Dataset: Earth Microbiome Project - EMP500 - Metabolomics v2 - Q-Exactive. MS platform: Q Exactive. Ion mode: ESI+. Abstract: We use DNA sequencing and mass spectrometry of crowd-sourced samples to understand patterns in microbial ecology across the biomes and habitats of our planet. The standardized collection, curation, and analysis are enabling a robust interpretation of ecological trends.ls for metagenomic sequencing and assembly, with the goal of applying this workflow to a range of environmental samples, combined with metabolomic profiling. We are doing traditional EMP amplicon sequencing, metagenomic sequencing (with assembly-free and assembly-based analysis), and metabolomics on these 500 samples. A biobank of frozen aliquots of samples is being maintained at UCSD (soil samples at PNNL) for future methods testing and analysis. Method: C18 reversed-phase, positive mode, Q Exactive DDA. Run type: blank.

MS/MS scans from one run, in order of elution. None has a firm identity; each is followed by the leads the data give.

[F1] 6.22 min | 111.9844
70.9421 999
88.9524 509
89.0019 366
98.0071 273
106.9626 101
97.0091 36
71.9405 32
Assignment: Likely inorganic or metal-containing ion. (p = 0.80)

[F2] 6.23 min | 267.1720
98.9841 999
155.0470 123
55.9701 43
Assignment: Tentatively Tributyl phosphate, CCCCOP(=O)(OCCCC)OCCCC or a related isomer (C12H27O4P, [M+H]+). Likely class: Organic phosphoric acids and derivatives. (p = 0.52).
Chance of each structure for C12H27O4P [M+H]+: 48% Tributyl phosphate, CCCCOP(=O)(OCCCC)OCCCC; 15% Triisobutyl phosphate, CC(C)COP(=O)(OCC(C)C)OCC(C)C; 37% other
Annotated peaks: 98.9841 H4O4P+ loss of C12H24; 155.0470 C4H12O4P+ loss of C8H16

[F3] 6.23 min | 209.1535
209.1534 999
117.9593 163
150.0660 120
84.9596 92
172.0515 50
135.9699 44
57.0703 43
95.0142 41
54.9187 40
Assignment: Ion formula C13H21O2+; adduct and structure open. A better scan would help confirm this.

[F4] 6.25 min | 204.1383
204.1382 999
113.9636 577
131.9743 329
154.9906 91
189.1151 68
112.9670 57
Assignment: Ion formula probably C13H18NO+. Another ion of the same compound would help confirm this.

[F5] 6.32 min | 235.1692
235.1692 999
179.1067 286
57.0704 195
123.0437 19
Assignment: Likely 3,5-Ditert-butyl-4-hydroxybenzaldehyde, CC(C)(C)c1cc(C=O)cc(C(C)(C)C)c1O (C15H22O2, [M+H]+). (p = 0.88).
Chance of each structure for C15H22O2 [M+H]+: 88% 3,5-Ditert-butyl-4-hydroxybenzaldehyde, CC(C)(C)c1cc(C=O)cc(C(C)(C)C)c1O; 6% 3,5-Di-tert-butylsalicylaldehyde, CC(C)(C)c1cc(C=O)c(O)c(C(C)(C)C)c1; 6% other
Annotated peaks: 57.0704 C4H9+ (*C(C)(C)C); 123.0437 C7H7O2+ loss of C8H16; 179.1067 C11H15O2+ (*c1cc(C=O)cc(C(C)(C)C)c1O); 235.1692 precursor

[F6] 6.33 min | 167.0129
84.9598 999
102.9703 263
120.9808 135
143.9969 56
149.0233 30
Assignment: Likely inorganic or metal-containing ion. (p = 0.80)

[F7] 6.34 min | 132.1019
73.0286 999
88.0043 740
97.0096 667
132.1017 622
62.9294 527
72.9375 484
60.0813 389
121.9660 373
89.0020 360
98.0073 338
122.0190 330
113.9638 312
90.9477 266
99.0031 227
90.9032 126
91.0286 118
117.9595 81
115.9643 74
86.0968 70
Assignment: Ion formula C6H14NO2+; adduct and structure open. Some main peaks are unassigned, so the spectrum may be mixed.

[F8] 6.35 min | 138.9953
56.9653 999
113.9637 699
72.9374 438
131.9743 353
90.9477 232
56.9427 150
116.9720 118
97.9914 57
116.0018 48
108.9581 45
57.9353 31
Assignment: Likely inorganic or metal-containing ion. (p = 0.80)

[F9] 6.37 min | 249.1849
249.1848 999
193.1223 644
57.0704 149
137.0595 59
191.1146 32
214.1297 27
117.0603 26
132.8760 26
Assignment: Likely 3',5'-Bis(tert-butyl)-4'-hydroxyacetophenone, CC(=O)c1cc(C(C)(C)C)c(O)c(C(C)(C)C)c1 (C16H24O2, [M+H]+). (p = 0.76).
Chance of each structure for C16H24O2 [M+H]+: 76% 3',5'-Bis(tert-butyl)-4'-hydroxyacetophenone, CC(=O)c1cc(C(C)(C)C)c(O)c(C(C)(C)C)c1; 3% 1-(3,5-ditert-butyl-2-hydroxyphenyl)ethanone, CC(=O)c1cc(C(C)(C)C)cc(C(C)(C)C)c1O; 3% 7-tert-butyl-2,2,8-trimethyl-3,4-dihydrochromen-6-ol, Cc1c2c(cc(O)c1C(C)(C)C)CCC(C)(C)O2; 18% other
Annotated peaks: 57.0704 C4H9+ (*C(C)(C)C); 137.0595 C8H9O2+ loss of C8H16; 193.1223 C12H17O2+ (*c1cc(C(C)=O)cc(C(C)(C)C)c1O); 249.1848 precursor

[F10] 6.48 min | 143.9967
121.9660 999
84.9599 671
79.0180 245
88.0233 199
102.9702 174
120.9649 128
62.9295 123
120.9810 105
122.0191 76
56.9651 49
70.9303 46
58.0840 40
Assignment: Likely inorganic or metal-containing ion. (p = 0.80)

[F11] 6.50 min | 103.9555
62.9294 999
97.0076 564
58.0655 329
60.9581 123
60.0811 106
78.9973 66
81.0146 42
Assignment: No confident match or formula.

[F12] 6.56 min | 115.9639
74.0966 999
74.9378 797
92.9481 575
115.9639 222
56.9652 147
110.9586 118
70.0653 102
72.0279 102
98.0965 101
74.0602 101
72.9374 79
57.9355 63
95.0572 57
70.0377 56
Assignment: Likely inorganic or metal-containing ion. (p = 0.80)

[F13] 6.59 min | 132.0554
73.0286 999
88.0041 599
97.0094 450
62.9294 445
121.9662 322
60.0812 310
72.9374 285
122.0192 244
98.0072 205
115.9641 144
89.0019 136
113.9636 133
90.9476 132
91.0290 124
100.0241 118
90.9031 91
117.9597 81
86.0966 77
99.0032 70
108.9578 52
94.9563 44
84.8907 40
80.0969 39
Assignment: Not annotated.

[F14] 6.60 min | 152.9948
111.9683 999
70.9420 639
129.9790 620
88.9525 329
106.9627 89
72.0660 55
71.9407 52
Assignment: Likely inorganic or metal-containing ion. (p = 0.80)

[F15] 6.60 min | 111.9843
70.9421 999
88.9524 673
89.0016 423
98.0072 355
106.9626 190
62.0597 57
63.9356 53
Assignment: Likely inorganic or metal-containing ion. (p = 0.80)
